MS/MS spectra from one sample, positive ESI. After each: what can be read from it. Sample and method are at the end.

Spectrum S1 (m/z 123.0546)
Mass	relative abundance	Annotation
78.032	17	C5H4N+ (CH3NO lost)
80.049	71	C5H6N+ (HNCO lost)
96.044	16	C5H6NO+ (HCN lost)
96.083	2
106.025	4
107.950	2
115.005	3
123.055	100	C6H7N2O+ precursor
Annotation?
[M+H]+ of C6H6N2O, probably Nicotinamide, NC(=O)c1cccnc1. Class: Pyridines and derivatives. Eluted at 0.8 min.
Chance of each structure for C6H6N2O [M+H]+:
Nicotinamide, NC(=O)c1cccnc1 (0.89)
other (0.11)

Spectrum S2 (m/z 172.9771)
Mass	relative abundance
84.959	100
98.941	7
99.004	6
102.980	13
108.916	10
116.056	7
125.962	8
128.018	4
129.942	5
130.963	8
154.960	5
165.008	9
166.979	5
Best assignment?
Reads as inorganic or metal-containing ion. A better scan would help confirm this. Eluted at 0.8 min.

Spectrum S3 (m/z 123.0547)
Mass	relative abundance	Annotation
78.032	3
80.049	81	C5H6N+ (HNCO lost)
95.048	4
96.044	14	C5H6NO+ (HCN lost)
98.989	2
105.040	2
105.058	2
114.050	3
119.059	4
123.054	100	C6H7N2O+ precursor
Identity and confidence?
[M+H]+ of C6H6N2O, probably Nicotinamide, NC(=O)c1cccnc1. Class: Pyridines and derivatives. Eluted at 0.8 min.
Chance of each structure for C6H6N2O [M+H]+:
Nicotinamide, NC(=O)c1cccnc1 (0.88)
other (0.12)

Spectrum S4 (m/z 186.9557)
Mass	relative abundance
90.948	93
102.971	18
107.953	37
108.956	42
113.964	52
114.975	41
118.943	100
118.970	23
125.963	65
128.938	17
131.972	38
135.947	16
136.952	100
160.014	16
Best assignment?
Reads as inorganic or metal-containing ion. Eluted at 0.8 min.

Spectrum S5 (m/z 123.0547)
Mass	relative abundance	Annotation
78.033	12	C5H4N+ (CH3NO lost)
80.048	79	C5H6N+ (HNCO lost)
90.991	2
96.044	24	C5H6NO+ (HCN lost)
106.028	4	C6H4NO+ (NH3 lost)
123.055	100	C6H7N2O+ precursor
What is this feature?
[M+H]+ of C6H6N2O, probably Nicotinamide, NC(=O)c1cccnc1. Class: Pyridines and derivatives. Eluted at 0.8 min.
Chance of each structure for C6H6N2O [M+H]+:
Nicotinamide, NC(=O)c1cccnc1 (0.90)
other (0.10)

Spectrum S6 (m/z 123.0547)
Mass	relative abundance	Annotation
78.034	22	C5H4N+ (CH3NO lost)
79.056	2
80.048	60	C5H6N+ (HNCO lost)
88.950	4
95.050	3
96.042	24
97.010	4
100.998	3
105.070	3
120.968	3
123.054	100	C6H7N2O+ precursor
Best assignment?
[M+H]+ of C6H6N2O, probably Nicotinamide, NC(=O)c1cccnc1. Class: Pyridines and derivatives. A better scan would help confirm this. Eluted at 0.8 min.
Chance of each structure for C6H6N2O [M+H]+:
Nicotinamide, NC(=O)c1cccnc1 (0.86)
other (0.14)

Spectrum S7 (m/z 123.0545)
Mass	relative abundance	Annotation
80.049	88	C5H6N+ (HNCO lost)
81.052	5
96.043	39	C5H6NO+ (HCN lost)
99.001	2
106.025	3
106.074	2
113.018	3
114.967	3
123.054	100	C6H7N2O+ precursor
What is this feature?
[M+H]+ of C6H6N2O, probably Nicotinamide, NC(=O)c1cccnc1. Class: Pyridines and derivatives. Eluted at 0.8 min.
Chance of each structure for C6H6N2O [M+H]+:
Nicotinamide, NC(=O)c1cccnc1 (0.88)
other (0.12)

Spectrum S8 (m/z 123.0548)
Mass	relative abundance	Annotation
78.033	9	C5H4N+ (CH3NO lost)
80.049	77	C5H6N+ (HNCO lost)
95.048	5
96.044	18	C5H6NO+ (HCN lost)
97.009	2
97.045	2
98.991	2
106.027	2
111.035	3
123.054	100	C6H7N2O+ precursor
What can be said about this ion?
[M+H]+ of C6H6N2O, probably Nicotinamide, NC(=O)c1cccnc1. Class: Pyridines and derivatives. Eluted at 0.9 min.
Chance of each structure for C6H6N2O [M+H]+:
Nicotinamide, NC(=O)c1cccnc1 (0.90)
other (0.10)

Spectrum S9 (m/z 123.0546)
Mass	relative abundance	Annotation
78.032	2	C5H4N+ (CH3NO lost)
80.012	2
80.049	54	C5H6N+ (HNCO lost)
81.041	2
88.071	1
96.044	14	C5H6NO+ (HCN lost)
123.055	100	C6H7N2O+ precursor
What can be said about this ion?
[M+H]+ of C6H6N2O, probably Nicotinamide, NC(=O)c1cccnc1. Class: Pyridines and derivatives. Eluted at 0.9 min.
Chance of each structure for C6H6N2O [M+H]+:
Nicotinamide, NC(=O)c1cccnc1 (0.88)
other (0.12)

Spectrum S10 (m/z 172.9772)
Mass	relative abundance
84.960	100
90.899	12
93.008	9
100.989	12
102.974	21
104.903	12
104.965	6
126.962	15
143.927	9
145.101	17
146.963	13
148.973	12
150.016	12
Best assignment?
Reads as inorganic or metal-containing ion. A better scan would help confirm this. Eluted at 0.9 min.

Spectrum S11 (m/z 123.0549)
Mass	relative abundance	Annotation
78.035	10
80.049	50	C5H6N+ (HNCO lost)
81.052	2
95.058	3
96.043	15	C5H6NO+ (HCN lost)
106.026	8
106.069	3
115.930	2
123.055	100	C6H7N2O+ precursor
Annotation?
[M+H]+ of C6H6N2O, probably Nicotinamide, NC(=O)c1cccnc1. Class: Pyridines and derivatives. A better scan would help confirm this. Eluted at 0.9 min.
Chance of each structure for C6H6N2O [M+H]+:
Nicotinamide, NC(=O)c1cccnc1 (0.83)
other (0.17)

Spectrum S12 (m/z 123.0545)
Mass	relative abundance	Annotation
78.034	9	C5H4N+ (CH3NO lost)
80.049	71	C5H6N+ (HNCO lost)
96.045	10	C5H6NO+ (HCN lost)
97.010	2
105.041	1
106.027	2
116.981	3
123.054	100	C6H7N2O+ precursor
Identity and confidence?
[M+H]+ of C6H6N2O, probably Nicotinamide, NC(=O)c1cccnc1. Class: Pyridines and derivatives. Eluted at 0.9 min.
Chance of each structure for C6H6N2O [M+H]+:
Nicotinamide, NC(=O)c1cccnc1 (0.90)
other (0.10)

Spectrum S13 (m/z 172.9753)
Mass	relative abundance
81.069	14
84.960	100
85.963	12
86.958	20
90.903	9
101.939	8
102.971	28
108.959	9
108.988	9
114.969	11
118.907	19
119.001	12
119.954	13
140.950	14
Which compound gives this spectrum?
Reads as inorganic or metal-containing ion. A better scan would help confirm this. Eluted at 0.9 min.

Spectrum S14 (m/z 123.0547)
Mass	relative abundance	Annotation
78.034	4	C5H4N+ (CH3NO lost)
80.048	78	C5H6N+ (HNCO lost)
81.057	4
96.045	34	C5H6NO+ (HCN lost)
99.004	2
105.046	3
106.035	4
123.054	100	C6H7N2O+ precursor
What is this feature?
[M+H]+ of C6H6N2O, probably Nicotinamide, NC(=O)c1cccnc1. Class: Pyridines and derivatives. Eluted at 0.9 min.
Chance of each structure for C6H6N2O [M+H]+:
Nicotinamide, NC(=O)c1cccnc1 (0.89)
other (0.11)

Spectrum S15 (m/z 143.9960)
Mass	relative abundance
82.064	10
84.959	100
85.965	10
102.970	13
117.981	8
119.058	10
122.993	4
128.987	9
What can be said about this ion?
Reads as inorganic or metal-containing ion. A better scan would help confirm this. Eluted at 1.0 min.

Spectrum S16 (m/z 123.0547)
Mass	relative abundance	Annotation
78.033	19	C5H4N+ (CH3NO lost)
78.998	3
80.049	63	C5H6N+ (HNCO lost)
81.050	6
81.069	3
96.044	31	C5H6NO+ (HCN lost)
96.993	3
106.028	5	C6H4NO+ (NH3 lost)
123.055	100	C6H7N2O+ precursor
What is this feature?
[M+H]+ of C6H6N2O, probably Nicotinamide, NC(=O)c1cccnc1. Class: Pyridines and derivatives. Eluted at 1.0 min.
Chance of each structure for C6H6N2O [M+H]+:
Nicotinamide, NC(=O)c1cccnc1 (0.90)
other (0.10)

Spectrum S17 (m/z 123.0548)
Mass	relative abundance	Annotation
78.034	6	C5H4N+ (CH3NO lost)
79.041	5
80.050	69	C5H6N+ (HNCO lost)
96.044	17	C5H6NO+ (HCN lost)
123.054	100	C6H7N2O+ precursor
Best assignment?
[M+H]+ of C6H6N2O, probably Nicotinamide, NC(=O)c1cccnc1. Class: Pyridines and derivatives. Eluted at 1.0 min.
Chance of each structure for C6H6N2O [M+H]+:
Nicotinamide, NC(=O)c1cccnc1 (0.90)
other (0.10)

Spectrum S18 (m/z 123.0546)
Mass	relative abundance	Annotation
78.034	4	C5H4N+ (CH3NO lost)
79.053	2
80.049	68	C5H6N+ (HNCO lost)
81.053	2
95.060	3
96.043	16	C5H6NO+ (HCN lost)
105.046	3
106.028	6	C6H4NO+ (NH3 lost)
118.992	2
123.055	100	C6H7N2O+ precursor
Annotation?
[M+H]+ of C6H6N2O, probably Nicotinamide, NC(=O)c1cccnc1. Class: Pyridines and derivatives. Eluted at 1.0 min.
Chance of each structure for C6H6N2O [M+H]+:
Nicotinamide, NC(=O)c1cccnc1 (0.90)
other (0.10)

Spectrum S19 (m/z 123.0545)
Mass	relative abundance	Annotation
78.033	12	C5H4N+ (CH3NO lost)
80.048	72	C5H6N+ (HNCO lost)
96.043	19	C5H6NO+ (HCN lost)
97.049	3
100.997	2
106.028	8	C6H4NO+ (NH3 lost)
107.031	2
123.055	100	C6H7N2O+ precursor
Identity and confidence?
[M+H]+ of C6H6N2O, probably Nicotinamide, NC(=O)c1cccnc1. Class: Pyridines and derivatives. Eluted at 1.1 min.
Chance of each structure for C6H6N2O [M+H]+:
Nicotinamide, NC(=O)c1cccnc1 (0.90)
other (0.10)

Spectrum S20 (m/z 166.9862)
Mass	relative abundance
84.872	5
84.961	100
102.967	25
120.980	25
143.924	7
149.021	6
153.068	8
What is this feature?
Reads as inorganic or metal-containing ion. Eluted at 1.1 min.

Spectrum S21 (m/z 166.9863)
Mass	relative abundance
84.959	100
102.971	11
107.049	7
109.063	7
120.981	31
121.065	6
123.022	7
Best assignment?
Reads as inorganic or metal-containing ion. Eluted at 1.1 min.

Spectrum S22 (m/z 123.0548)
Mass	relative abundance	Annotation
78.034	15	C5H4N+ (CH3NO lost)
80.048	79	C5H6N+ (HNCO lost)
81.032	2
81.047	3
96.045	15	C5H6NO+ (HCN lost)
123.054	100	C6H7N2O+ precursor
Identity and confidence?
[M+H]+ of C6H6N2O, probably Nicotinamide, NC(=O)c1cccnc1. Class: Pyridines and derivatives. Eluted at 1.1 min.
Chance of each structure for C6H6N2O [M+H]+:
Nicotinamide, NC(=O)c1cccnc1 (0.89)
other (0.11)

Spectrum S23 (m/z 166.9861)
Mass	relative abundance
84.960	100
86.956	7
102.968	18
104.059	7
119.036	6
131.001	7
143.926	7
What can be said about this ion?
Reads as inorganic or metal-containing ion. A better scan would help confirm this. Eluted at 1.1 min.

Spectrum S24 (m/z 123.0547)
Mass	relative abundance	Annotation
78.031	4
79.047	3
80.049	70	C5H6N+ (HNCO lost)
80.107	1
95.059	2
96.043	17	C5H6NO+ (HCN lost)
98.998	2
106.028	3
123.055	100	C6H7N2O+ precursor
Annotation?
[M+H]+ of C6H6N2O, probably Nicotinamide, NC(=O)c1cccnc1. Class: Pyridines and derivatives. Eluted at 1.1 min.
Chance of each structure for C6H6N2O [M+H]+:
Nicotinamide, NC(=O)c1cccnc1 (0.89)
other (0.11)

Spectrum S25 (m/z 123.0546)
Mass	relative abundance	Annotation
78.033	11	C5H4N+ (CH3NO lost)
79.040	2
79.054	2
80.015	3
80.049	53	C5H6N+ (HNCO lost)
81.035	3
81.059	3
95.060	2
96.043	10
97.007	2
105.044	2
123.055	100	C6H7N2O+ precursor
Annotation?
[M+H]+ of C6H6N2O, probably Nicotinamide, NC(=O)c1cccnc1. Class: Pyridines and derivatives. Eluted at 1.2 min.
Chance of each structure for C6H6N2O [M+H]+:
Nicotinamide, NC(=O)c1cccnc1 (0.88)
other (0.12)

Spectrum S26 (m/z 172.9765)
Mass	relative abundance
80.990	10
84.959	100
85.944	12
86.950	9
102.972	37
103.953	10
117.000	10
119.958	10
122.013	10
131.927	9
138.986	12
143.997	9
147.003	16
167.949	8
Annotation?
Reads as inorganic or metal-containing ion. A better scan would help confirm this. Eluted at 1.2 min.

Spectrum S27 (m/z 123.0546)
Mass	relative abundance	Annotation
78.032	11
80.049	42	C5H6N+ (HNCO lost)
81.050	2
96.045	11	C5H6NO+ (HCN lost)
99.006	2
105.042	4
106.030	2
120.966	2
123.055	100	C6H7N2O+ precursor
What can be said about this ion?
[M+H]+ of C6H6N2O, probably Nicotinamide, NC(=O)c1cccnc1. Class: Pyridines and derivatives. A better scan would help confirm this. Eluted at 1.2 min.
Chance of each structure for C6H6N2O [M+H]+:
Nicotinamide, NC(=O)c1cccnc1 (0.77)
other (0.23)

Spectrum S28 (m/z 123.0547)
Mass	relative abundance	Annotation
78.034	16	C5H4N+ (CH3NO lost)
80.050	100	C5H6N+ (HNCO lost)
81.052	6
95.046	4
96.042	13
106.027	12
106.062	2
111.030	2
123.054	100	C6H7N2O+ precursor
What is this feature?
[M+H]+ of C6H6N2O, probably Nicotinamide, NC(=O)c1cccnc1. Class: Pyridines and derivatives. A better scan would help confirm this. Eluted at 1.2 min.
Chance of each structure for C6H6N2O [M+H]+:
Nicotinamide, NC(=O)c1cccnc1 (0.77)
other (0.23)

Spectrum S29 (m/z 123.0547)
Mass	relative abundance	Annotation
78.034	10	C5H4N+ (CH3NO lost)
79.054	2
80.049	100	C5H6N+ (HNCO lost)
95.060	3
96.044	19	C5H6NO+ (HCN lost)
96.994	1
97.010	1
106.028	3
115.016	2
123.055	78	C6H7N2O+ precursor
What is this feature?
[M+H]+ of C6H6N2O, probably Nicotinamide, NC(=O)c1cccnc1. Class: Pyridines and derivatives. Eluted at 1.2 min.
Chance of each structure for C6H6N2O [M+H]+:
Nicotinamide, NC(=O)c1cccnc1 (0.89)
other (0.11)

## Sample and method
Instrument: maXis
Study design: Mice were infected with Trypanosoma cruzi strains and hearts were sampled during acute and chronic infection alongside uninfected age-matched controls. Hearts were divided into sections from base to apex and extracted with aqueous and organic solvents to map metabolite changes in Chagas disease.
Run type: blank
Dataset: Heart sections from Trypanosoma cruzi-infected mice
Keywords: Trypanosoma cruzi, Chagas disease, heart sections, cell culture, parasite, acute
